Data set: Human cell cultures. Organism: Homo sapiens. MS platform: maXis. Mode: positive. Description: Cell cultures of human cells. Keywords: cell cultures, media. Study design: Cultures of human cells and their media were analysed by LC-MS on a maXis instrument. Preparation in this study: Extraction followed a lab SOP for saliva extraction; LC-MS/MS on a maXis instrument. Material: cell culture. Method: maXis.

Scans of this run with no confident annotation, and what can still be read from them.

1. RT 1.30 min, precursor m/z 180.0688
dominant: 105.0336 [C7H5O+]. major: 106.0386. minor: 109.0379 134.1017 161.9751. trace: 104.9751.
Tentative composition C9H10NO3+. This scan alone may not settle the call.

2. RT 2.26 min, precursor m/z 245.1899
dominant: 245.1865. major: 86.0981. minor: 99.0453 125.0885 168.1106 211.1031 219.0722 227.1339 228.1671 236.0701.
Tentative composition C12H25N2O3+. This spectrum alone may not be enough to confirm it.

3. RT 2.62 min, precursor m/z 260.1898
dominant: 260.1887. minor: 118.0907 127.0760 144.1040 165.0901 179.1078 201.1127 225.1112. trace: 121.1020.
Tentative formulas, best first: C13H26NO4+ 0.26. Low-mass fragments fit 144.1040 C7H14NO2+.

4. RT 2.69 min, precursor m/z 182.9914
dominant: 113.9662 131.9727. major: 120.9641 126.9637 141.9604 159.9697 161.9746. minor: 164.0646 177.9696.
Likely inorganic or metal-containing ion. This scan alone may not settle the call.

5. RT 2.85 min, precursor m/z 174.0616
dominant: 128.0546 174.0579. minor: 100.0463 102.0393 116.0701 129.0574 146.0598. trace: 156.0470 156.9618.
Precursor loses CH2O2 to 128.0546. Low-mass fragments fit 116.0701 C5H10NO2+.

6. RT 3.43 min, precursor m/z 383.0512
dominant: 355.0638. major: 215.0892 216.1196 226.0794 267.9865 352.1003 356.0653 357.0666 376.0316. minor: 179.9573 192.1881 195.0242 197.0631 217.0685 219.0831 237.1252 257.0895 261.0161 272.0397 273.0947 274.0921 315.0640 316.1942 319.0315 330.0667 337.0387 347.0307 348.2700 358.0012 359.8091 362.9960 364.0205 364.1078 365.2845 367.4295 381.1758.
Precursor loses 2 H2O to 347.0307, CH2O2 + H2O to 319.0315.

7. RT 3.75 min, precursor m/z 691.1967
dominant: 357.0813. major: 159.0751 [C4H12N2NaO3+] 186.1286 [C13H16N+] 198.0488 [C5H9N3NaO4+] 222.0812 [C8H16NO4S+] 245.1275 308.1105 333.9700 336.1762 353.0349 355.0426 355.2770 409.2075 416.7677 492.8929 500.3282 605.9396 606.9565 611.9097 618.6663 622.0563 635.3522 668.5722 687.1785. minor: 315.1621 357.0178 358.0981 435.8833 462.2675 [C29H36NO4+] 532.6976 537.1790 540.0090 554.3517 601.2515 607.1681 622.7914.
Tentative composition C32H36N4NaO8S2+. This scan alone may not settle the call.
Possible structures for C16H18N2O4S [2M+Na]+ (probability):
Penicillin G, CC1(C)SC2C(NC(=O)Cc3ccccc3)C(=O)N2C1C(=O)O 30%
other 70%

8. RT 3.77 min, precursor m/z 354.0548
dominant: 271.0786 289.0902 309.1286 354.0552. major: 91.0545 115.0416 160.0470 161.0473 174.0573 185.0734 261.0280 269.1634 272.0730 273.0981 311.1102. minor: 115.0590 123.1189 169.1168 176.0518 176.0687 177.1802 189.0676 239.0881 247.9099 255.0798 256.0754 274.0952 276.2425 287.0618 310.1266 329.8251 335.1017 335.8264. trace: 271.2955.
Precursor loses SO3 to 274.0952, H3PO4 to 256.0754. Low-mass fragments fit 123.1189 C9H15+.

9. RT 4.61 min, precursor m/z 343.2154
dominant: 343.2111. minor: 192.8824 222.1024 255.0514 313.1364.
The ion is C16H32NaO6+. This ion alone may not settle the call.

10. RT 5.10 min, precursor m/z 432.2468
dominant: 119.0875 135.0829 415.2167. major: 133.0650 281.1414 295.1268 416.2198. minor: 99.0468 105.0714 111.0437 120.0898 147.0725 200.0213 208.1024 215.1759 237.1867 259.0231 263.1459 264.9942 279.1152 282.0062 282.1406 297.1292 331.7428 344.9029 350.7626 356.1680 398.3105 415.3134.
Precursor loses NH3 to 415.2167.

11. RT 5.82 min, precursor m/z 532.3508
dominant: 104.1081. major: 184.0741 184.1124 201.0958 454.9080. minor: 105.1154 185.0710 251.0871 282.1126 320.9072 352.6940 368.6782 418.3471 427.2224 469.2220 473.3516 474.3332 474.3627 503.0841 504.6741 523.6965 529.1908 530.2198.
Low-mass fragments fit 105.1154 C3H13N4+, 104.1081 C5H14NO+.

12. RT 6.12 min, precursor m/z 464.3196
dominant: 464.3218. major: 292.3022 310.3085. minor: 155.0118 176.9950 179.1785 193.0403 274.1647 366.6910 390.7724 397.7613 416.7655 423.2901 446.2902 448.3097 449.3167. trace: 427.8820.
Tentative formulas, best first: C23H47NO6P+ 0.14.

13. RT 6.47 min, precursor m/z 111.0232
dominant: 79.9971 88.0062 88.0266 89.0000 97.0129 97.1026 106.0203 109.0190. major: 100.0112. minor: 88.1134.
No annotation.

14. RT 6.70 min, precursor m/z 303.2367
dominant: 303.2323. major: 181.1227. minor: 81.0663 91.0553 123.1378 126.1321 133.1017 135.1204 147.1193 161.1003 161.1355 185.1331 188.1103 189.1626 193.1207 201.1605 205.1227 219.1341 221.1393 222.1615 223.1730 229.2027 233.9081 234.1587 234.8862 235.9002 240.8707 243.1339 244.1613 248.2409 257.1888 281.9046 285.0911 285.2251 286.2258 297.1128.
Precursor loses H2O to 285.2251, C3H9N to 244.1613.

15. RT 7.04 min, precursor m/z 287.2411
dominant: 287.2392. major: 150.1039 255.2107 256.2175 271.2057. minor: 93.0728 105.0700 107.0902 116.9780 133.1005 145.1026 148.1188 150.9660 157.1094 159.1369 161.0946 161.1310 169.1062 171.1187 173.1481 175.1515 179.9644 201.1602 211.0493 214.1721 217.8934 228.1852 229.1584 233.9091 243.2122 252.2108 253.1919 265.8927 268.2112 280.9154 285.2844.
Tentative composition C20H31O+.

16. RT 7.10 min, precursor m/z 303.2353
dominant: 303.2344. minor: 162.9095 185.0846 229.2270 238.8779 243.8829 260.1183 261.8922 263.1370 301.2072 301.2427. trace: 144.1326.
Tentative composition C18H32NaO2+. This ion alone may not settle the call. Much of the strong signal is not assigned to this ion.
